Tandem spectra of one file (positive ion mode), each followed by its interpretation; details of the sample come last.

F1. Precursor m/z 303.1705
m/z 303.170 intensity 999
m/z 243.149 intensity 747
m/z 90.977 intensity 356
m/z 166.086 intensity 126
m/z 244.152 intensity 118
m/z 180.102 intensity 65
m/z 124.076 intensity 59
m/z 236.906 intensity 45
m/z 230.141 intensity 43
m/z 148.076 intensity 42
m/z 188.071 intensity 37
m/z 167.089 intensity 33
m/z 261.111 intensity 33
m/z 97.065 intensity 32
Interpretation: Likely formula C17H22N2O3 ([M+H]+, ion C17H23N2O3+). Confidence 0.88. tR 239 s.
Candidates for C17H22N2O3 [M+H]+, with the chance of each: CCC1=C(C)C(=O)NC1=Cc1[nH]c(C)c(CCC(=O)O)c1C, p=0.29 | other, p=0.71
Peak formulas, by exact mass: 97.065: C6H9O+ | 124.076: C7H10NO+ | 148.076: C9H10NO+ | 166.086: C9H12NO2+ | 180.102: C10H14NO2+ | 188.071: C11H10NO2+ | 243.149: C15H19N2O+ | 303.170: C17H23N2O3+ (precursor)

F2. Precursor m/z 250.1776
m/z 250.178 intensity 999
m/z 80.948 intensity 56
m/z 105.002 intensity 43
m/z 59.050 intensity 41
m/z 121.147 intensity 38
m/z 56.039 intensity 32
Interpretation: Composition C13H25NNaO2+; not identified further. Another ion of the same compound would help confirm this. tR 239 s.

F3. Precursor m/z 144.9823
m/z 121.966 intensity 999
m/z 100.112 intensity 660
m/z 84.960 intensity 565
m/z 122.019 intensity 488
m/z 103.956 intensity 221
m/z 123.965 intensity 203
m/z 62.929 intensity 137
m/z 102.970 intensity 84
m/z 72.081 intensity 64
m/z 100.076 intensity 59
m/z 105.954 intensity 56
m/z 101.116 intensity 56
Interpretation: Reads as inorganic or metal-containing ion. Confidence 0.80. tR 239 s.

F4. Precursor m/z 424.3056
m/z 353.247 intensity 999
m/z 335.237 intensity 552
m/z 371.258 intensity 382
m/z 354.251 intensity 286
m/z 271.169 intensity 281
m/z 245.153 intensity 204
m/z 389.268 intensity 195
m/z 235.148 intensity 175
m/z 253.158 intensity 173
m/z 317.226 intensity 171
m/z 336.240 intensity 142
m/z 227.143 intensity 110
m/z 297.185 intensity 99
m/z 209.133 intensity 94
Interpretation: [M+NH4]+ of C24H38O5; best candidate, uncertain: 7-Ketodeoxycholic acid, CC(CCC(=O)O)C1CCC2C3C(=O)CC4CC(O)CCC4(C)C3CC(O)C12C. Confidence 0.67. tR 241 s.
Candidates for C24H38O5 [M+NH4]+, with the chance of each: 7-Ketodeoxycholic acid, CC(CCC(=O)O)C1CCC2C3C(=O)CC4CC(O)CCC4(C)C3CC(O)C12C, p=0.67 | other, p=0.33
Peak formulas, by exact mass: 209.133: C16H17+ | 227.143: C16H19O+ | 335.237: C24H31O+ | 353.247: C24H33O2+ | 371.258: C24H35O3+ | 389.268: C24H37O4+

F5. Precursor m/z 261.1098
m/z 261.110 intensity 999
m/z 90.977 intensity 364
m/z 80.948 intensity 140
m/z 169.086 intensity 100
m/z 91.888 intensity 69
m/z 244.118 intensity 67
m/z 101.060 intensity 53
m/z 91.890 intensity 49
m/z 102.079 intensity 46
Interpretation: Reads as inorganic or metal-containing ion. Confidence 0.80. tR 243 s.

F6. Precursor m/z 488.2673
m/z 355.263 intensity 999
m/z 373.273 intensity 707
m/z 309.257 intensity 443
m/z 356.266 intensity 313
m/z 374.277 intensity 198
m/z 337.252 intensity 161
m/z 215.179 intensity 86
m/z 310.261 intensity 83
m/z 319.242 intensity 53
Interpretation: Likely formula C24H38O7S ([M+NH4]+, ion C24H42NO7S+). tR 244 s.

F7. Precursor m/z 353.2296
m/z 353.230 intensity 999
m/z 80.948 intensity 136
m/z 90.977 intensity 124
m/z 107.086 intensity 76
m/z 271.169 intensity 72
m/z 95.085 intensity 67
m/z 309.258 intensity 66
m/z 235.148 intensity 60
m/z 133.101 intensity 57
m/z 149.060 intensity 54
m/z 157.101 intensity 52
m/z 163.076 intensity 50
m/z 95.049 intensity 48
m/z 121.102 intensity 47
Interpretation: Best ion formula, uncertain: C18H34NaO5+. A better scan would help confirm this. Confidence 0.74. tR 245 s.
Peak formulas, by exact mass: 95.049: C6H7O+ | 95.085: C7H11+ | 107.086: C8H11+ | 121.102: C9H13+ | 133.101: C10H13+ | 149.060: C9H9O2+ | 157.101: C12H13+ | 163.076: C10H11O2+ | 353.230: C18H34NaO5+ (precursor)

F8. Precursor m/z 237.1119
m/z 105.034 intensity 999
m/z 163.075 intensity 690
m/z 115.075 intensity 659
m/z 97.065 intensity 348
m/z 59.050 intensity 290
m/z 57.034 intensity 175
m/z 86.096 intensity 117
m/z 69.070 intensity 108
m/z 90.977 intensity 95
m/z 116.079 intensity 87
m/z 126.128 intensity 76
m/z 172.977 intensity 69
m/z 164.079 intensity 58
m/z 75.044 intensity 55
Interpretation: Small ions: 115.075 C6H11O2+, 97.065 C6H9O+, 86.096 C5H12N+, 75.044 C3H7O2+, 69.070 C5H9+, 59.050 C3H7O+, 57.034 C3H5O+. tR 245 s.

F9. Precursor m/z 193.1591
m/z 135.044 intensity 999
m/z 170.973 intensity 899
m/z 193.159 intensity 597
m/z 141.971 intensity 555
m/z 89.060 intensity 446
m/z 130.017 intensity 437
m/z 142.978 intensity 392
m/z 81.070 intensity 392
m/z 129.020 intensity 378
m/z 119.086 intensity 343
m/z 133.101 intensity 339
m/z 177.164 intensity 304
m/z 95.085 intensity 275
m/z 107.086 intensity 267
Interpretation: Best ion formula, uncertain: C13H21O+. May be an in-source fragment. Much of the strong signal is not assigned to this ion. tR 246 s.

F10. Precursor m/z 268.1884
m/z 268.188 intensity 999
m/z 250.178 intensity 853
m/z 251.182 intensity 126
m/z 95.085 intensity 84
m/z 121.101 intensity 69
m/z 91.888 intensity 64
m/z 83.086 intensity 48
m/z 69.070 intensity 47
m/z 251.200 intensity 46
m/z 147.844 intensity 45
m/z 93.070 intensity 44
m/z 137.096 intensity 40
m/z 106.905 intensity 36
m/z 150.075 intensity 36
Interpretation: Precursor loses H2O to 250.178. Small ions: 83.086 C6H11+, 69.070 C5H9+. tR 249 s.

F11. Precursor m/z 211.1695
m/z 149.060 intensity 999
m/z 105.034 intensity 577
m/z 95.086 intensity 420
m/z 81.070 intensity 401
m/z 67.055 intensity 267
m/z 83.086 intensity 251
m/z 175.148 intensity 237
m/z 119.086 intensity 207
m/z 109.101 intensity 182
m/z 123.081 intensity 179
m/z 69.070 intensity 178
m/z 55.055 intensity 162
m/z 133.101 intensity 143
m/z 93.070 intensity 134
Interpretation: Likely formula C13H22O2 ([M+H]+, ion C13H23O2+). Confidence 0.86. tR 249 s.
Peak formulas, by exact mass: 55.055: C4H7+ | 67.055: C5H7+ | 69.070: C5H9+ | 81.070: C6H9+ | 83.086: C6H11+ | 93.070: C7H9+ | 95.086: C7H11+ | 109.101: C8H13+ | 123.081: C8H11O+ | 133.101: C10H13+ | 175.148: C13H19+

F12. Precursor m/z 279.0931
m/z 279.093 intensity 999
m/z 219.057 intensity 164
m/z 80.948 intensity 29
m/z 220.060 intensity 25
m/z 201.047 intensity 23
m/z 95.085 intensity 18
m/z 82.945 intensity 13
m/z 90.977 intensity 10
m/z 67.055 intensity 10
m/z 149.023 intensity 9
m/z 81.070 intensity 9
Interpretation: Best ion formula, uncertain: C18H16OP+. tR 252 s.

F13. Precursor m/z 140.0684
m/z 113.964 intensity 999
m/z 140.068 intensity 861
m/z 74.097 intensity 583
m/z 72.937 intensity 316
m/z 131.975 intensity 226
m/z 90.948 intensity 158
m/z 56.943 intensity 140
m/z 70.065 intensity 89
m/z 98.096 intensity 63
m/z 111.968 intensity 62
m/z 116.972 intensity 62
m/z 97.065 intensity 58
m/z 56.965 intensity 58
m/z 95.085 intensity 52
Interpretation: Small ions: 70.065 C4H8N+. tR 252 s.

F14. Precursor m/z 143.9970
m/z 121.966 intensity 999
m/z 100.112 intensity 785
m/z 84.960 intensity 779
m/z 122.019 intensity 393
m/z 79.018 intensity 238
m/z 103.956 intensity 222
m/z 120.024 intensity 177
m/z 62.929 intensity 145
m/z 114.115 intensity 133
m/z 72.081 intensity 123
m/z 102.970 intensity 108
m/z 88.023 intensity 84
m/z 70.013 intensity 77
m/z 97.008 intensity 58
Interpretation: Small ions: 79.018 C5H3O+. tR 253 s.

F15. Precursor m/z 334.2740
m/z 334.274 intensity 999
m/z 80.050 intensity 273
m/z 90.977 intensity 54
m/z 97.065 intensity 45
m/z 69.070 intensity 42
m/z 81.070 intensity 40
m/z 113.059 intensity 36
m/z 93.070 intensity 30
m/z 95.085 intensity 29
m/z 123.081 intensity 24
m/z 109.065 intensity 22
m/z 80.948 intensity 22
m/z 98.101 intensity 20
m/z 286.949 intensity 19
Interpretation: [M]+ of C21H36NO2; a weak lead is 16-pyridin-1-ium-1-ylhexadecanoic acid, O=C(O)CCCCCCCCCCCCCCC[n+]1ccccc1 or something close to it. Confidence 0.59. tR 253 s.
Candidates for C21H36NO2 [M]+, with the chance of each: 16-pyridin-1-ium-1-ylhexadecanoic acid, O=C(O)CCCCCCCCCCCCCCC[n+]1ccccc1, p=0.59 | other, p=0.41
Peak formulas, by exact mass: 69.070: C5H9+ | 80.050: C5H6N+ | 81.070: C6H9+ | 93.070: C7H9+ | 95.085: C7H11+ | 97.065: C6H9O+ | 109.065: C7H9O+ | 113.059: C6H9O2+ | 123.081: C8H11O+ | 334.274: C21H36NO2+ (precursor)

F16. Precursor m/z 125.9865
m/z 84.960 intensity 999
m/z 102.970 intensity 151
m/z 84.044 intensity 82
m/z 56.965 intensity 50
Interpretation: Likely calcium adduct ion: CaC3H4NO2+. Confidence 0.65. tR 254 s.

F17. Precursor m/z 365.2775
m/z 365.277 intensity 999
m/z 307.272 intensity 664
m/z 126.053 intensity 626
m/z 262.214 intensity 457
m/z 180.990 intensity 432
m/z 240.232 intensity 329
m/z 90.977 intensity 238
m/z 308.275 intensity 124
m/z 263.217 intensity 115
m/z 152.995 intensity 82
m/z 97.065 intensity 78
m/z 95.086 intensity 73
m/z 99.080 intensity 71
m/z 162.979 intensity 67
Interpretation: [M+Na]+ of C19H38N2O3; probably Lauramidopropyl betaine, CCCCCCCCCCCC(=O)NCCC[N+](C)(C)CC(=O)[O-] or a near isomer. Confidence 0.85. tR 254 s.
Candidates for C19H38N2O3 [M+Na]+, with the chance of each: Lauramidopropyl betaine, CCCCCCCCCCCC(=O)NCCC[N+](C)(C)CC(=O)[O-], p=0.85 | other, p=0.15
Peak formulas, by exact mass: 95.086: C7H11+ | 97.065: C6H9O+ | 99.080: C6H11O+ | 126.053: C4H9NNaO2+ | 240.232: C15H30NO+ | 262.214: C15H29NNaO+ | 307.272: C17H36N2NaO+ | 365.277: C19H38N2NaO3+ (precursor)

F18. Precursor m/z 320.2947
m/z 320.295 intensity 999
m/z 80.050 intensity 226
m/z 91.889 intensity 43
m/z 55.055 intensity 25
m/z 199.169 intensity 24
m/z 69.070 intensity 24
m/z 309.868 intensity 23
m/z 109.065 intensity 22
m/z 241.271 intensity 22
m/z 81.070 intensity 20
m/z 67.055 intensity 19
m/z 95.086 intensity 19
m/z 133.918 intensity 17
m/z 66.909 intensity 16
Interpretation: Best ion formula, uncertain: C21H38NO+. Confidence 0.83. tR 254 s.
Peak formulas, by exact mass: 55.055: C4H7+ | 67.055: C5H7+ | 69.070: C5H9+ | 80.050: C5H6N+ | 81.070: C6H9+ | 95.086: C7H11+ | 109.065: C7H9O+ | 320.295: C21H38NO+ (precursor)

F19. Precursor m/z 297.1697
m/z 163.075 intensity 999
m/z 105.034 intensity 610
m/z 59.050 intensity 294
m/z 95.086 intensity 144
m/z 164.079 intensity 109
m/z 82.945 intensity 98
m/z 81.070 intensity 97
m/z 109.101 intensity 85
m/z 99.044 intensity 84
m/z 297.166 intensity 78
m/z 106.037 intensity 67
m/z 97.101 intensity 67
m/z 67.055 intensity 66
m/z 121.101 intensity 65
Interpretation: Likely formula C16H24O5 ([M+H]+, ion C16H25O5+). Class: Benzene and substituted derivatives. Confidence 0.90. tR 255 s.
Candidates for C16H24O5 [M+H]+, with the chance of each: CC(CO)OCC(C)OCC(C)OC(=O)c1ccccc1, p=0.30 | 2-[2-(2-hydroxypropoxy)propoxy]propyl benzoate, CC(O)COC(C)COC(C)COC(=O)c1ccccc1, p=0.07 | other, p=0.63
Peak formulas, by exact mass: 59.050: C3H7O+ | 67.055: C5H7+ | 81.070: C6H9+ | 95.086: C7H11+ | 97.101: C7H13+ | 99.044: C5H7O2+ | 105.034: C7H5O+ | 109.101: C8H13+ | 121.101: C9H13+ | 163.075: C10H11O2+

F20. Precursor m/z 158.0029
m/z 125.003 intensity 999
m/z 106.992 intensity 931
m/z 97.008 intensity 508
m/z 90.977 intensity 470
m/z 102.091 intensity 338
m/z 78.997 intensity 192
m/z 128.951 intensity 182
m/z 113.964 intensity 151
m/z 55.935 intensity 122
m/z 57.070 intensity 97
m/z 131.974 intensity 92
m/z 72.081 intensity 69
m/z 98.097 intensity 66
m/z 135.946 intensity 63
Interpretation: Unassigned. tR 256 s.

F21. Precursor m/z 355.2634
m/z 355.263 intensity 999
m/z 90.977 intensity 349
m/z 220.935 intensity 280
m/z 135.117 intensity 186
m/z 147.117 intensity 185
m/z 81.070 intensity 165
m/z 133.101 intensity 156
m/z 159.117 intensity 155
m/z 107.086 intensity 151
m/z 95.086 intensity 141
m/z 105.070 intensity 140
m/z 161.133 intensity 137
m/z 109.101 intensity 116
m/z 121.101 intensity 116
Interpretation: Likely formula C24H38O4 ([M+H-2H2O]+, ion C24H35O2+). Class: Steroids and steroid derivatives. Confidence 0.82. tR 257 s.
Candidates for C24H38O4 [M+H-2H2O]+, with the chance of each: 3beta,12alpha-Dihydroxychol-5-en-24-oic Acid, CC(CCC(=O)O)C1CCC2C3CC=C4CC(O)CCC4(C)C3CC(O)C12C, p=0.07 | CC(CCC(=O)O)C1CCC2C3C(O)CC4CCC=CC4(C)C3CC(O)C12C, p=0.06 | other, p=0.87
Peak formulas, by exact mass: 81.070: C6H9+ | 95.086: C7H11+ | 105.070: C8H9+ | 107.086: C8H11+ | 109.101: C8H13+ | 121.101: C9H13+ | 133.101: C10H13+ | 135.117: C10H15+ | 147.117: C11H15+ | 159.117: C12H15+ | 161.133: C12H17+ | 355.263: C24H35O2+ (precursor)

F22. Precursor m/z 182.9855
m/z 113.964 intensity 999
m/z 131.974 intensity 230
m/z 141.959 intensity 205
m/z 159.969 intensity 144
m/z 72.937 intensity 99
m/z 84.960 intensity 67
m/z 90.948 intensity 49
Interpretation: Reads as inorganic or metal-containing ion. Confidence 0.80. tR 258 s.

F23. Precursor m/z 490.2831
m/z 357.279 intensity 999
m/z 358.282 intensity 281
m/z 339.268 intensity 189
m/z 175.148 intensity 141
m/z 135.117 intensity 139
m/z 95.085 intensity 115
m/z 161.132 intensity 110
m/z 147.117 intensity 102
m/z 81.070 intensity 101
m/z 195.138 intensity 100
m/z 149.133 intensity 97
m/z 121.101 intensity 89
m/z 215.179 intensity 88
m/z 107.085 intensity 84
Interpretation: Composition C24H44NO7S+; not identified further. tR 259 s.

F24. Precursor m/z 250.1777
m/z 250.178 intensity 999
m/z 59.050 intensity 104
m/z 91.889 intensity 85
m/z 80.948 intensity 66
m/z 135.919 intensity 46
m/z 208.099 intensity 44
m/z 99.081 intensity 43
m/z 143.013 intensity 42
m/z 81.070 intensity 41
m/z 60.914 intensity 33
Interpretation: Composition C13H25NNaO2+; not identified further. Another ion of the same compound would help confirm this. tR 261 s.

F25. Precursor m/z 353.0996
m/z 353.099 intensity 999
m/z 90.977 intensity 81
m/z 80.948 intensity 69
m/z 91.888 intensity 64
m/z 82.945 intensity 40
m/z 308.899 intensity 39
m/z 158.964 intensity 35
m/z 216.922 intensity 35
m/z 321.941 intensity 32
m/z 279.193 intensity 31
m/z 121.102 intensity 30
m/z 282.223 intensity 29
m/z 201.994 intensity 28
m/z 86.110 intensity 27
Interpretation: Composition C18H18NaO6+; not identified further. Another ion of the same compound would help confirm this. tR 261 s.

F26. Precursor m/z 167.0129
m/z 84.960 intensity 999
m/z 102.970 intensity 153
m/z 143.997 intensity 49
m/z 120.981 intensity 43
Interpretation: Reads as inorganic or metal-containing ion. Confidence 0.80. tR 263 s.

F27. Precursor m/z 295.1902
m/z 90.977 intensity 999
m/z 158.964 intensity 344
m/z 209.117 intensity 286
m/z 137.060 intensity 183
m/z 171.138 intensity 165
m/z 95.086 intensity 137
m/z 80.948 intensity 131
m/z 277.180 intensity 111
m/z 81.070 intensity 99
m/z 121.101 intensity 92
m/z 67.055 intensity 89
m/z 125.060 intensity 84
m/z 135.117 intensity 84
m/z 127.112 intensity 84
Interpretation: Best ion formula, uncertain: C17H27O4+. Much of the strong signal is not assigned to this ion. tR 263 s.

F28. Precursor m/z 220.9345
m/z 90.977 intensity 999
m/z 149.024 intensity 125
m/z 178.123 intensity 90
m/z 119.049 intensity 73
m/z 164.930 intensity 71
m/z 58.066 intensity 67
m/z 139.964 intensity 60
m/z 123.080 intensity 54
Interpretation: Reads as inorganic or metal-containing ion. Confidence 0.80. tR 266 s.

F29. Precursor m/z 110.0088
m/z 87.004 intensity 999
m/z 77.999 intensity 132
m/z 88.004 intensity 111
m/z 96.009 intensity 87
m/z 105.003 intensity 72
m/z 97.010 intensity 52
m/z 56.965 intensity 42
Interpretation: Likely magnesium adduct ion: MgC3H4NO2+. Confidence 0.94. tR 268 s.

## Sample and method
Source: Homo sapiens
Mass spectrometer: Q Exactive
Method: positive mode, Q Exactive
Clinical group: schizophrenia
Material: stool
Project: Schizophrenia and aging study
